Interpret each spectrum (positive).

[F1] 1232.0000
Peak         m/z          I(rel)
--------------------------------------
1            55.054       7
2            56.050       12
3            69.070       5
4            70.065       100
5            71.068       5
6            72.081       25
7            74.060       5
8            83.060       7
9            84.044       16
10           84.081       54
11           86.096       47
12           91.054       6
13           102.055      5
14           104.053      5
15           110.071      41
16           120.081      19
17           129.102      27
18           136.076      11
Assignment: Low-mass fragments fit 136.076 C8H10NO+, 129.102 C6H13N2O+, 120.081 C8H10N+, 110.071 C5H8N3+, 102.055 C4H8NO2+, 91.054 C7H7+, 86.096 C5H12N+, 84.081 C5H10N+, 84.044 C4H6NO+, 83.060 C4H7N2+, 72.081 C4H10N+, 70.065 C4H8N+, 56.050 C3H6N+, 55.054 C4H7+. Often a marker: 120.081 (phenylalanine immonium), 110.071 (histidine immonium), 86.096 (leucine or isoleucine immonium); isomers are possible. RT 312 s.

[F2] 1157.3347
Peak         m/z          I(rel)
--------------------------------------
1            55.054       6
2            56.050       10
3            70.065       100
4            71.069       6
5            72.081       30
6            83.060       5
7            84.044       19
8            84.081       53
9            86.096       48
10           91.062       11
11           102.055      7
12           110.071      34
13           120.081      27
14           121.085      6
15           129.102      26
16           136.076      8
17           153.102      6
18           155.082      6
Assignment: Low-mass fragments fit 155.082 C7H11N2O2+, 153.102 C8H13N2O+, 136.076 C8H10NO+, 129.102 C6H13N2O+, 120.081 C8H10N+, 110.071 C5H8N3+, 102.055 C4H8NO2+, 86.096 C5H12N+, 84.081 C5H10N+, 84.044 C4H6NO+, 83.060 C4H7N2+, 72.081 C4H10N+, 70.065 C4H8N+, 56.050 C3H6N+, 55.054 C4H7+. Often a marker: 120.081 (phenylalanine immonium), 110.071 (histidine immonium), 86.096 (leucine or isoleucine immonium); isomers are possible. RT 314 s.

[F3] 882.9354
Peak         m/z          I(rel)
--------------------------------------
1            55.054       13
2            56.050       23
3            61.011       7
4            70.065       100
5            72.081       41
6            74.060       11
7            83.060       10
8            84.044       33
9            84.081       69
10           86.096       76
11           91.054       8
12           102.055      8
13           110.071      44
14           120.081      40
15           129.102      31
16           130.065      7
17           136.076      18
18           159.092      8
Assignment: Low-mass fragments fit 159.092 C10H11N2+, 136.076 C8H10NO+, 130.065 C9H8N+, 129.102 C6H13N2O+, 120.081 C8H10N+, 110.071 C5H8N3+, 102.055 C4H8NO2+, 91.054 C7H7+, 86.096 C5H12N+, 84.081 C5H10N+, 84.044 C4H6NO+, 83.060 C4H7N2+, 74.060 C3H8NO+, 72.081 C4H10N+, 70.065 C4H8N+, 56.050 C3H6N+, 55.054 C4H7+. Often a marker: 136.076 (tyrosine immonium), 120.081 (phenylalanine immonium), 110.071 (histidine immonium); isomers are possible. RT 315 s.

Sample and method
Species: Mus musculus
Mass spectrometer: Q Exactive
Material: kidney
Extract: 70% methanol
Genotype: Baat knockout
Project: BAAT knockout mouse metabolome
Tags: Mouse, bile acid, BAAT
